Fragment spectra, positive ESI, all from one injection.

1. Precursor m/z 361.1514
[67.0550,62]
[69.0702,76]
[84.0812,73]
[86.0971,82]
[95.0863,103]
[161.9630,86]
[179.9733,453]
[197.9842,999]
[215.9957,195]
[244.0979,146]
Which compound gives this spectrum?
By mass alone: 95.0863 C7H11+, 86.0971 C5H12N+, 84.0812 C5H10N+, 69.0702 C5H9+, 67.0550 C5H7+. Retention time: 654 s.

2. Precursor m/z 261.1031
[69.0704,35]
[72.0812,33]
[86.0972,46]
[100.0759,33]
[144.0445,125] (C9H6NO+ (C8H7N lost))
[216.0811,60] (C16H10N+ (CH3NO lost))
[224.2452,32]
[233.1073,111] (C16H13N2+ (CO lost))
[243.0919,144] (C17H11N2+ (H2O lost))
[261.1022,999] (precursor)
Identity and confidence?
C17H13N2O+; most likely C17H12N2O as [M+H]+. No structure assigned. (p = 0.76). Retention time: 673 s.
Ranked candidates for C17H12N2O [M+H]+: 3-(1H-indol-3-ylmethylidene)-1H-indol-2-one, O=C1Nc2ccccc2C1=Cc1c[nH]c2ccccc12, p=5%; 3-(1H-indol-6-ylmethylidene)-1H-indol-2-one, O=C1Nc2ccccc2C1=Cc1ccc2cc[nH]c2c1, p=4%; 3-(1H-indol-3-yl)-1H-indole-2-carbaldehyde, O=Cc1[nH]c2ccccc2c1-c1c[nH]c2ccccc12, p=3%; none of these, p=88%

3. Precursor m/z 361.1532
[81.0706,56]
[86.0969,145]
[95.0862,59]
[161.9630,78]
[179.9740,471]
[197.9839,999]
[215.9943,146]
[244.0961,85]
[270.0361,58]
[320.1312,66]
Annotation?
By mass alone: 95.0862 C7H11+, 86.0969 C5H12N+, 81.0706 C6H9+. Retention time: 654 s.

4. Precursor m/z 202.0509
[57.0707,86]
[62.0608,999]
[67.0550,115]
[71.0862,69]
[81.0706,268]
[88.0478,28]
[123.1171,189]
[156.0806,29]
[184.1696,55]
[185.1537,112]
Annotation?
By mass alone: 62.0608 C2H8NO+. Retention time: 656 s.

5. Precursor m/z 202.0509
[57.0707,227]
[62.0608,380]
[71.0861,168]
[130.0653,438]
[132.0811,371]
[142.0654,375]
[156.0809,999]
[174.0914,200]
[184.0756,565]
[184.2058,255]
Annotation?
By mass alone: 142.0654 C10H8N+, 130.0653 C9H8N+, 62.0608 C2H8NO+. Possible markers: 130.0653 (indole methylene). Retention time: 663 s.

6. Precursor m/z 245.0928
[55.0550,258] (C4H7+ (C9H6N2O3 lost))
[69.0342,148] (C4H5O+ (C9H8N2O2 lost))
[70.0658,999] (C4H8N+ (C9H5NO3 lost))
[83.0498,979] (C5H7O+ (C8H6N2O2 lost))
[86.0970,139]
[98.0605,255] (C5H8NO+ (C8H5NO2 lost))
[120.0809,884] (C8H10N+ (C5H3NO3 lost))
[154.0734,242] (C7H10N2O2+•)
[217.1334,161]
[218.0969,297]
What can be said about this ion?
Tentative composition C13H13N2O3+. This scan alone may not settle the call. (p = 0.65). Retention time: 652 s.

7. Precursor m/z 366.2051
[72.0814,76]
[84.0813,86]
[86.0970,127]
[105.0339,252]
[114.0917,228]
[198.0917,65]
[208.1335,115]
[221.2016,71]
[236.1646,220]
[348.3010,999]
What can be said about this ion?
By mass alone: 114.0917 C6H12NO+, 86.0970 C5H12N+, 84.0813 C5H10N+, 72.0814 C4H10N+. Retention time: 651 s.

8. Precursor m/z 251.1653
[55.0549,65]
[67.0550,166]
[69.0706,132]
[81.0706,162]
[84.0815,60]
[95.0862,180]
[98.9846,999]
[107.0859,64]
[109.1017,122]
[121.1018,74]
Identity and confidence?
By mass alone: 121.1018 C9H13+, 109.1017 C8H13+, 107.0859 C8H11+, 95.0862 C7H11+, 84.0815 C5H10N+, 81.0706 C6H9+, 69.0706 C5H9+, 67.0550 C5H7+, 55.0549 C4H7+. Retention time: 646 s.

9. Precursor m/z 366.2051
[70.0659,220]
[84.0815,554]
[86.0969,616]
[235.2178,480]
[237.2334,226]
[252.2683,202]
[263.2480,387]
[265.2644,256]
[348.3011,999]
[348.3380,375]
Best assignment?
By mass alone: 86.0969 C5H12N+, 84.0815 C5H10N+, 70.0659 C4H8N+. Possible markers: 86.0969 (leucine or isoleucine immonium), 84.0815 (lysine or pipecolate immonium), 70.0659 (proline immonium). Retention time: 681 s.

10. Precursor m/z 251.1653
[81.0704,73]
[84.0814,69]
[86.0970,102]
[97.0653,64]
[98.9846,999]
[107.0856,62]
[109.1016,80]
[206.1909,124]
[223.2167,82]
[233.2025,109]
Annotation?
By mass alone: 109.1016 C8H13+, 107.0856 C8H11+, 97.0653 C6H9O+, 86.0970 C5H12N+, 84.0814 C5H10N+, 81.0704 C6H9+. Retention time: 649 s.

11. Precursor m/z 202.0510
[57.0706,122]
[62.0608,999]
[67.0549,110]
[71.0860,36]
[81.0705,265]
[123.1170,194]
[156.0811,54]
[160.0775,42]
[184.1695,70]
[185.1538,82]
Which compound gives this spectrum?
By mass alone: 62.0608 C2H8NO+. Retention time: 656 s.

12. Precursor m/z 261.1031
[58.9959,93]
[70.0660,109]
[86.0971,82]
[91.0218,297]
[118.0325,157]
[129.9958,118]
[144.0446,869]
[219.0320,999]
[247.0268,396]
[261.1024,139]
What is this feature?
Tentative composition C17H13N2O+. This scan alone may not settle the call. Much of the strong signal is not assigned to this ion. Retention time: 667 s.

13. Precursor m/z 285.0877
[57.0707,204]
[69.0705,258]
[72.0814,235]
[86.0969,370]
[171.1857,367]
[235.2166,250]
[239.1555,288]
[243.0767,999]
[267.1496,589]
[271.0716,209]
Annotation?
Ion formula C15H13N2O4+; adduct and structure open. This scan alone may not settle the call. Retention time: 682 s.

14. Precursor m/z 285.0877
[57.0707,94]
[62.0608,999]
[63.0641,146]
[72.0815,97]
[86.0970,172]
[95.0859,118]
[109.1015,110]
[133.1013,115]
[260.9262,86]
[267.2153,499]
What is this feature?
Ion formula C15H13N2O4+; adduct and structure open. This scan alone may not settle the call. Retention time: 679 s.

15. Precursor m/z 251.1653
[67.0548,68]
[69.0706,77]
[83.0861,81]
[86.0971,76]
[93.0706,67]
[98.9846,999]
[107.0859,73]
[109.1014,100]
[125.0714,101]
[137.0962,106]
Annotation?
By mass alone: 137.0962 C9H13O+, 109.1014 C8H13+, 107.0859 C8H11+, 93.0706 C7H9+, 86.0971 C5H12N+, 83.0861 C6H11+, 69.0706 C5H9+, 67.0548 C5H7+. Retention time: 653 s.

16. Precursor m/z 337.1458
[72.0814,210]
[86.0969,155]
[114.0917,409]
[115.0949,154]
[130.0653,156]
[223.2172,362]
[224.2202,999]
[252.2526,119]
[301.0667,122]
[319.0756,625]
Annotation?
By mass alone: 130.0653 C9H8N+, 114.0917 C6H12NO+, 86.0969 C5H12N+, 72.0814 C4H10N+. Possible markers: 130.0653 (indole methylene), 86.0969 (leucine or isoleucine immonium). Retention time: 679 s.

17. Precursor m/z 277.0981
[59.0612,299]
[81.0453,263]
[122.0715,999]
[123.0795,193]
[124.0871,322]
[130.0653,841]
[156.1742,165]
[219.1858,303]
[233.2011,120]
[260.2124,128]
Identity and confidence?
By mass alone: 130.0653 C9H8N+, 124.0871 C6H10N3+, 122.0715 C6H8N3+, 81.0453 C4H5N2+, 59.0612 C2H7N2+. Possible markers: 130.0653 (indole methylene). Retention time: 676 s.

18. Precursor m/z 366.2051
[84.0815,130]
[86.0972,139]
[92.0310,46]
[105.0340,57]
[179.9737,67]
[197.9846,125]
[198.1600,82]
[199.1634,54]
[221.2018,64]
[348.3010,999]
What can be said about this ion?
By mass alone: 86.0972 C5H12N+, 84.0815 C5H10N+. Retention time: 654 s.

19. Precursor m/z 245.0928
[70.0658,999] (C4H8N+ (C9H5NO3 lost))
[86.0972,104]
[98.0604,284] (C5H8NO+ (C8H5NO2 lost))
[120.0811,922] (C8H10N+ (C5H3NO3 lost))
[139.9755,74]
[154.0736,273] (C7H10N2O2+•)
[185.1318,90]
[217.0897,210]
[217.1342,136]
[218.0966,658]
What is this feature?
Tentative composition C13H13N2O3+. This scan alone may not settle the call. (p = 0.70). Retention time: 646 s.

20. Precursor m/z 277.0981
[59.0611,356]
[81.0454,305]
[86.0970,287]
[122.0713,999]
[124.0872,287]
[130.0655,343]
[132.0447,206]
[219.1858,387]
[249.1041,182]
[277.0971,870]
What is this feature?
Precursor loses CO to 249.1041. By mass alone: 130.0655 C9H8N+, 124.0872 C6H10N3+, 122.0713 C6H8N3+, 86.0970 C5H12N+, 81.0454 C4H5N2+, 59.0611 C2H7N2+. Possible markers: 130.0655 (indole methylene), 86.0970 (leucine or isoleucine immonium). Retention time: 679 s.

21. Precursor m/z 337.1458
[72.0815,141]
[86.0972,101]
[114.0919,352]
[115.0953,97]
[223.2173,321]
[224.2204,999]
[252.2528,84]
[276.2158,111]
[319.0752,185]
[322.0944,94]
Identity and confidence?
By mass alone: 114.0919 C6H12NO+, 86.0972 C5H12N+, 72.0815 C4H10N+. Retention time: 681 s.

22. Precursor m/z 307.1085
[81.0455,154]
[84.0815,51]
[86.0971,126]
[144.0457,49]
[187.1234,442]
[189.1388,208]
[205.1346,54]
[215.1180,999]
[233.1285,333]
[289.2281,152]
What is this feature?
Tentative composition C18H15N2O3+. This scan alone may not settle the call. Retention time: 657 s.

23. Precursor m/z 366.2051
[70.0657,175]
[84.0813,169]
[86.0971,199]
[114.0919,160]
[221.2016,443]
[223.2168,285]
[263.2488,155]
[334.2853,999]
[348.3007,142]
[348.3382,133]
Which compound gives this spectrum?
By mass alone: 114.0919 C6H12NO+, 86.0971 C5H12N+, 84.0813 C5H10N+, 70.0657 C4H8N+. Possible markers: 86.0971 (leucine or isoleucine immonium), 84.0813 (lysine or pipecolate immonium), 70.0657 (proline immonium). Retention time: 671 s.

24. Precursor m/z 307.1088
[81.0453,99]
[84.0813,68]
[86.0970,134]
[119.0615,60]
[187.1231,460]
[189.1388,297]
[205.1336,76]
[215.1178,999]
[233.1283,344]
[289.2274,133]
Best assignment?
Tentative composition C18H15N2O3+. This scan alone may not settle the call. Retention time: 657 s.

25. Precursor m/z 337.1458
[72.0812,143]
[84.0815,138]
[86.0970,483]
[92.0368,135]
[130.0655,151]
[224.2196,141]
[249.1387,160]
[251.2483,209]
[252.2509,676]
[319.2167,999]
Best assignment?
By mass alone: 130.0655 C9H8N+, 86.0970 C5H12N+, 84.0815 C5H10N+, 72.0812 C4H10N+. Possible markers: 130.0655 (indole methylene), 86.0970 (leucine or isoleucine immonium). Retention time: 671 s.

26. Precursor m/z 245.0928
[69.0706,101] (C5H9+ (C8H4N2O3 lost))
[70.0658,976] (C4H8N+ (C9H5NO3 lost))
[86.0971,169]
[98.0603,283] (C5H8NO+ (C8H5NO2 lost))
[120.0810,999] (C8H10N+ (C5H3NO3 lost))
[154.0740,187] (C7H10N2O2+•)
[181.0973,96]
[217.0881,142]
[217.1349,102]
[218.0954,366]
Best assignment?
Tentative composition C13H13N2O3+. This scan alone may not settle the call. (p = 0.66). Retention time: 649 s.

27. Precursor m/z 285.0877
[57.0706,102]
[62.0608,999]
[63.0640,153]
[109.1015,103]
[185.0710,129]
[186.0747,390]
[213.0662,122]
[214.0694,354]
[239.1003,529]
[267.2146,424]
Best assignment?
Tentative composition C15H13N2O4+. This scan alone may not settle the call. Much of the strong signal is not assigned to this ion. Retention time: 676 s.

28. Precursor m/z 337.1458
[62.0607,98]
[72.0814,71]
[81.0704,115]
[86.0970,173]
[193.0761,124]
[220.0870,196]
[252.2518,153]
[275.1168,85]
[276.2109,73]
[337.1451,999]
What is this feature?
By mass alone: 86.0970 C5H12N+, 81.0704 C6H9+, 72.0814 C4H10N+, 62.0607 C2H8NO+. Possible markers: 86.0970 (leucine or isoleucine immonium). Retention time: 677 s.

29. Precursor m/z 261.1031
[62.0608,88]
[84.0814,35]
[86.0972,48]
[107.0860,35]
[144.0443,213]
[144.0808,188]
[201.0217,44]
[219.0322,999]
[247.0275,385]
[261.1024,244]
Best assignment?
Tentative composition C17H13N2O+. This scan alone may not settle the call. Much of the strong signal is not assigned to this ion. Retention time: 664 s.

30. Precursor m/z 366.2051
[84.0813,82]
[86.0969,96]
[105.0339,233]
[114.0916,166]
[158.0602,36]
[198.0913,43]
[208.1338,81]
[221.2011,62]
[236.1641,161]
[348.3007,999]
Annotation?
By mass alone: 114.0916 C6H12NO+, 86.0969 C5H12N+, 84.0813 C5H10N+. Retention time: 650 s.

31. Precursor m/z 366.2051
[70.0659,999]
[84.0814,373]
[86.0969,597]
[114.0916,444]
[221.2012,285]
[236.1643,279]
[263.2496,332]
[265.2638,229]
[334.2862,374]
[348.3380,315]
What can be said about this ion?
By mass alone: 114.0916 C6H12NO+, 86.0969 C5H12N+, 84.0814 C5H10N+, 70.0659 C4H8N+. Possible markers: 86.0969 (leucine or isoleucine immonium), 84.0814 (lysine or pipecolate immonium), 70.0659 (proline immonium). Tentative formulas, best first: C23H28NO3+, score 0.16. Retention time: 677 s.

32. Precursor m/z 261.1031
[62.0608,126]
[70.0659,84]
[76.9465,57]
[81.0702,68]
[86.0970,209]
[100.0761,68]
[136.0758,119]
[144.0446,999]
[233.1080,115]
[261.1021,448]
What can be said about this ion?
Precursor loses CO to 233.1080. By mass alone: 136.0758 C8H10NO+, 100.0761 C5H10NO+, 86.0970 C5H12N+, 81.0702 C6H9+, 70.0659 C4H8N+, 62.0608 C2H8NO+. Possible markers: 86.0970 (leucine or isoleucine immonium). Tentative formulas, best first: C17H13N2O+, score 0.41. Retention time: 656 s.

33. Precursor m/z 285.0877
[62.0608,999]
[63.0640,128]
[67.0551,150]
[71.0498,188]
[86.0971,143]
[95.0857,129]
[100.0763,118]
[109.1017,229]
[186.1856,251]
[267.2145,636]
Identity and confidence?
Tentative composition C15H13N2O4+. This scan alone may not settle the call. Retention time: 673 s.

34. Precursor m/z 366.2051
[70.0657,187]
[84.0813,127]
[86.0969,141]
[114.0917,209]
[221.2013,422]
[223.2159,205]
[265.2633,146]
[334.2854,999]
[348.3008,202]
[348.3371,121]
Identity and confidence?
By mass alone: 114.0917 C6H12NO+, 86.0969 C5H12N+, 84.0813 C5H10N+, 70.0657 C4H8N+. Possible markers: 70.0657 (proline immonium). Retention time: 671 s.

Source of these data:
Source: Caenorhabditis elegans
Acquired on: Q Exactive HF
This injection: material: spent medium (exo-metabolome); method: MS2 acquisition: prm; genotype: wild type (N2)
Study: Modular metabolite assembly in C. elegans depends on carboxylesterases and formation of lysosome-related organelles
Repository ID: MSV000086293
